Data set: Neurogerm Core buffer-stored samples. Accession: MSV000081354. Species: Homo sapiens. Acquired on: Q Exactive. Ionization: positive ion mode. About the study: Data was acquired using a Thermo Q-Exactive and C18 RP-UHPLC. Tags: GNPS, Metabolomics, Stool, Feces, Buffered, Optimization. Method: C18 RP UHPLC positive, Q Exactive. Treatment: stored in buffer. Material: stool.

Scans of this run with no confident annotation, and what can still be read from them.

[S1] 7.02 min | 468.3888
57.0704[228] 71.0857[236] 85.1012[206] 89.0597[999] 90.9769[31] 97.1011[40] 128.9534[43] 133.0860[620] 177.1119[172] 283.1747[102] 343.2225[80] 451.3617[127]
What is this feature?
[M+NH4]+ of C24H50O7; a weak lead is Hexaethylene glycol monododecyl ether, CCCCCCCCCCCCOCCOCCOCCOCCOCCOCCO or something close to it. Class: Organooxygen compounds.
Possible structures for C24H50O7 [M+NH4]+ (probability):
  Hexaethylene glycol monododecyl ether, CCCCCCCCCCCCOCCOCCOCCOCCOCCOCCO, p=0.56
  not listed, p=0.44
Peaks:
  451.3617: C24H51O7+ (NH3 lost)
  283.1747: C12H27O7+
  97.1011: C7H13+
  85.1012: C6H13+
  71.0857: C5H11+
  57.0704: C4H9+

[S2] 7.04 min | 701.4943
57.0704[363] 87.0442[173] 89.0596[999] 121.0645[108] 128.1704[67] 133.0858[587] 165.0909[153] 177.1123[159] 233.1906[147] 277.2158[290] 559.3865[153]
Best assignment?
Ranked ion formulas (unconfirmed): C37H69N2O10+ 0.20. Fragments with one fitting formula: 89.0596 C4H9O2+, 87.0442 C4H7O2+, 57.0704 C4H9+. Often a marker: 89.0596 (polyethylene glycol unit); isomers are possible.

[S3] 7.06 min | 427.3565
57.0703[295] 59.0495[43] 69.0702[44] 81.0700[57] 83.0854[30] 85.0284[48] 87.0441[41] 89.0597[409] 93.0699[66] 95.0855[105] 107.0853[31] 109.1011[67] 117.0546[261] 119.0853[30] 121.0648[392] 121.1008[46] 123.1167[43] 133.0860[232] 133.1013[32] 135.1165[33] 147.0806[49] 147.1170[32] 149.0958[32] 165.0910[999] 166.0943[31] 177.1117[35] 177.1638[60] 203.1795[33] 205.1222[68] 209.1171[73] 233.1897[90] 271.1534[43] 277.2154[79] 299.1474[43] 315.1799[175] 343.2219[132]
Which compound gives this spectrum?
C29H47O2+; most likely C29H46O2 as [M+H]+. No structure assigned. This scan alone may not settle the call.
Possible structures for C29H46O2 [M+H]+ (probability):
  CC(C)=CCCC(C)=CCCC(C)CCCC1(C)CCc2c(C)c(O)c(C)c(C)c2O1, p=0.29
  CC(C)=CCCC(C)=CCCC(C)=CCCC(C)CCc1c(C)c(O)c(C)c(C)c1O, p=0.04
  not listed, p=0.67
Peaks:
  277.2154: C18H29O2+
  233.1897: C16H25O+
  205.1222: C13H17O2+
  177.1638: C13H21+
  165.0910: C10H13O2+
  147.0806: C10H11O+
  123.1167: C9H15+
  121.1008: C9H13+
  121.0648: C8H9O+
  109.1011: C8H13+
  95.0855: C7H11+
  93.0699: C7H9+
  87.0441: C4H7O2+
  85.0284: C4H5O2+
  81.0700: C6H9+
  69.0702: C5H9+
  59.0495: C3H7O+
  57.0703: C4H9+

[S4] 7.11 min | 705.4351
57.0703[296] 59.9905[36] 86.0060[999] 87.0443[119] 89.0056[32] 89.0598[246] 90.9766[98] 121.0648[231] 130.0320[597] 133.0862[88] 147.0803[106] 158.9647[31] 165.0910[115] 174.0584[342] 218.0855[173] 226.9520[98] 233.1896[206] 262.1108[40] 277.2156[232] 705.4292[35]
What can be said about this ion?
Fragments with one fitting formula: 133.0862 C6H13O3+, 121.0648 C8H9O+, 89.0598 C4H9O2+, 87.0443 C4H7O2+, 57.0703 C4H9+. Often a marker: 89.0598 (polyethylene glycol unit); isomers are possible.

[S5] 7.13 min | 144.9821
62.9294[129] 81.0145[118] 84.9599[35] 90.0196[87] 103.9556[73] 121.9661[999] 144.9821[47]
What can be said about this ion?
Reads as inorganic or metal-containing ion. This scan alone may not settle the call.

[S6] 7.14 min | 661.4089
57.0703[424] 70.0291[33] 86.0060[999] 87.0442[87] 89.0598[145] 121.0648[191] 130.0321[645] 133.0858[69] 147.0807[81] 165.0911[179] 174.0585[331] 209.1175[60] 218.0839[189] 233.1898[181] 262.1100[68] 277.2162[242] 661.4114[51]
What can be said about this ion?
Fragments with one fitting formula: 121.0648 C8H9O+, 89.0598 C4H9O2+, 87.0442 C4H7O2+, 57.0703 C4H9+.

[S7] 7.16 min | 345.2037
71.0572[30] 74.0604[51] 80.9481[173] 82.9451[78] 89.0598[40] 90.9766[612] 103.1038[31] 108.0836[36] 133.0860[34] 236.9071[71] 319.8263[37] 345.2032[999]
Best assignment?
Best ion formula, uncertain: C19H30NaO4+. Another ion of the same compound would help confirm this.

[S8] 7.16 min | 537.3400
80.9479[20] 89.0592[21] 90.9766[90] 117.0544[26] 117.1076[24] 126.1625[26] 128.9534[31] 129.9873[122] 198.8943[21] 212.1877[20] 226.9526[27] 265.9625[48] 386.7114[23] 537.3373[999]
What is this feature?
The ion is C28H50NaO8+. Another ion of the same compound would help confirm this.

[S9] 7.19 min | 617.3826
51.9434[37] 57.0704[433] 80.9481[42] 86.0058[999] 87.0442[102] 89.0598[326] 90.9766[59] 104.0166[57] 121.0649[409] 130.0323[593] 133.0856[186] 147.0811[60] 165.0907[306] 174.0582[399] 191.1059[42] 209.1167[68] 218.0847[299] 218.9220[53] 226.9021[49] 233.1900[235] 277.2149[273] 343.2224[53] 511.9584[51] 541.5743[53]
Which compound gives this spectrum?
Ranked ion formulas (unconfirmed): C31H57N2O8S+ 0.11. Fragments with one fitting formula: 121.0649 C8H9O+, 89.0598 C4H9O2+, 87.0442 C4H7O2+, 57.0704 C4H9+. Often a marker: 89.0598 (polyethylene glycol unit); isomers are possible.

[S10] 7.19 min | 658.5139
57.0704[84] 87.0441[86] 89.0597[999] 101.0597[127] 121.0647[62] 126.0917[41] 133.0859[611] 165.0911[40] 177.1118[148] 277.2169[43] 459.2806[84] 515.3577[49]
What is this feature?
C33H72NO11+; most likely C33H68O11 as [M+NH4]+. No structure assigned. Class: Organooxygen compounds.
Possible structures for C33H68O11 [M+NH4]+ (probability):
  C13-Alcohol-10-ethoxylate, CCCCCCCCCCCCCOCCOCCOCCOCCOCCOCCOCCOCCOCCOCCO, p=0.23
  CCCCCCCCCCCC(C)OCCOCCOCCOCCOCCOCCOCCOCCOCCOCCO, p=0.20
  CC(C)CCCCCCCCCCOCCOCCOCCOCCOCCOCCOCCOCCOCCOCCO, p=0.05
  not listed, p=0.52
Peaks:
  459.2806: C20H43O11+
  277.2169: C18H29O2+
  177.1118: C8H17O4+
  133.0859: C6H13O3+
  121.0647: C8H9O+
  101.0597: C5H9O2+
  89.0597: C4H9O2+
  87.0441: C4H7O2+
  57.0704: C4H9+

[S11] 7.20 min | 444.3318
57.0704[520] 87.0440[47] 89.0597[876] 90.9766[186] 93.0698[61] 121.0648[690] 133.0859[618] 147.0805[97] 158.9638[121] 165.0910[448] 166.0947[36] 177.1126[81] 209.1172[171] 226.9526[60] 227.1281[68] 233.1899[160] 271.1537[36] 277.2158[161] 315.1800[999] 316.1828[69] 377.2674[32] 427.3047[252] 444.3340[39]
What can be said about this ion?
Likely CC(C)(C)CC(C)(C)c1ccc(OCCOCCOCCOCCOCCO)cc1 (C24H42O6, [M+NH4]+). Class: Benzene and substituted derivatives.
Possible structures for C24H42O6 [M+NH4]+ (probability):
  CC(C)(C)CC(C)(C)c1ccc(OCCOCCOCCOCCOCCO)cc1, p=0.77
  not listed, p=0.23
Peaks:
  444.3340: C24H46NO6+ precursor
  427.3047: C24H43O6+ (NH3 lost)
  315.1800: C16H27O6+ (*c1ccc(OCCOCCOCCOCCOCCO)cc1)
  233.1899: C16H25O+ (*CCOc1ccc(C(C)(C)CC(C)(C)C)cc1)
  227.1281: C12H19O4+
  209.1172: C12H17O3+
  165.0910: C10H13O2+
  147.0805: C10H11O+
  121.0648: C8H9O+
  93.0698: C7H9+
  87.0440: C4H7O2+
  57.0704: C4H9+ (*C(C)(C)C)

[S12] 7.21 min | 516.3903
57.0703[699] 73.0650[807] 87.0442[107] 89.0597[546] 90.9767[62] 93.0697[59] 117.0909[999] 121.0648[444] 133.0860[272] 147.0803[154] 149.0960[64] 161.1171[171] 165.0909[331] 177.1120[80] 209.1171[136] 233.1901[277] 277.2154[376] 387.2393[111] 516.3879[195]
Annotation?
Best ion formula, uncertain: C28H54NO7+. This scan alone may not settle the call.
Possible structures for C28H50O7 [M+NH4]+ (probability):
  CCCCCCCCCCc1ccc(OCCOCCOCCOCCOCCOCCO)cc1, p=0.16
  not listed, p=0.84
Peaks:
  516.3879: C28H54NO7+ precursor
  387.2393: C20H35O7+
  277.2154: C18H29O2+
  233.1901: C16H25O+
  209.1171: C12H17O3+
  165.0909: C10H13O2+
  161.1171: C8H17O3+
  149.0960: C10H13O+
  147.0803: C10H11O+
  121.0648: C8H9O+
  117.0909: C6H13O2+
  93.0697: C7H9+
  87.0442: C4H7O2+
  73.0650: C4H9O+
  57.0703: C4H9+

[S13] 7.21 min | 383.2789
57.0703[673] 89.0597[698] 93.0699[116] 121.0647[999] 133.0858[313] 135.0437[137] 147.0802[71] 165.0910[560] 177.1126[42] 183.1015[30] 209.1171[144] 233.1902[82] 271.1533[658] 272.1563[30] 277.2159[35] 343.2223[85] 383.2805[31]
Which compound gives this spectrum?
Likely Triton X-45(n=4), CC(C)(C)CC(C)(C)c1ccc(OCCOCCOCCOCCO)cc1 (C22H38O5, [M+H]+). Class: Benzene and substituted derivatives.
Possible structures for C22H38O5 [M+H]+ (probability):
  Triton X-45(n=4), CC(C)(C)CC(C)(C)c1ccc(OCCOCCOCCOCCO)cc1, p=0.77
  not listed, p=0.23
Peaks:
  383.2805: C22H39O5+ precursor
  271.1533: C14H23O5+ (*c1ccc(OCCOCCOCCOCCO)cc1)
  233.1902: C16H25O+ (*CCOc1ccc(C(C)(C)CC(C)(C)C)cc1)
  209.1171: C12H17O3+
  165.0910: C10H13O2+
  147.0802: C10H11O+
  135.0437: C8H7O2+
  121.0647: C8H9O+
  93.0699: C7H9+
  57.0703: C4H9+ (*C(C)(C)C)

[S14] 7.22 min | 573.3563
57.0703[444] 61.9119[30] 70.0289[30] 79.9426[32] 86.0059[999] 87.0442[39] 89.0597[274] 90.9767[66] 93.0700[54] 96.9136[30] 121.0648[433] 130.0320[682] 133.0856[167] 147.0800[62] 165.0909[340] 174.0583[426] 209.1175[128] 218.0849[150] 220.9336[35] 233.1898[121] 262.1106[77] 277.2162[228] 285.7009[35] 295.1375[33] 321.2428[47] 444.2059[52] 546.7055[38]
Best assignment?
C29H53N2O7S+; most likely C29H49NO7S as [M+NH4]+. No structure assigned.
Peaks:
  444.2059: C21H34NO7S+
  321.2428: C20H33O3+
  277.2162: C18H29O2+
  262.1106: C11H20NO4S+
  233.1898: C16H25O+
  218.0849: C9H16NO3S+
  209.1175: C12H17O3+
  174.0583: C7H12NO2S+
  165.0909: C10H13O2+
  147.0800: C10H11O+
  130.0320: C5H8NOS+
  121.0648: C8H9O+
  93.0700: C7H9+
  86.0059: C3H4NS+
  57.0703: C4H9+

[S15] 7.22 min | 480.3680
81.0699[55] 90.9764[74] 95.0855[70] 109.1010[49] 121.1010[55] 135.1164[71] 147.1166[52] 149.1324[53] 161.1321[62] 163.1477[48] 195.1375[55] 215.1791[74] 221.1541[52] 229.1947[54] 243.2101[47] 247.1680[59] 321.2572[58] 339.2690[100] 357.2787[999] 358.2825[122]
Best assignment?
Best ion formula, uncertain: C28H50NO5+. Much of the strong signal is not assigned to this ion.
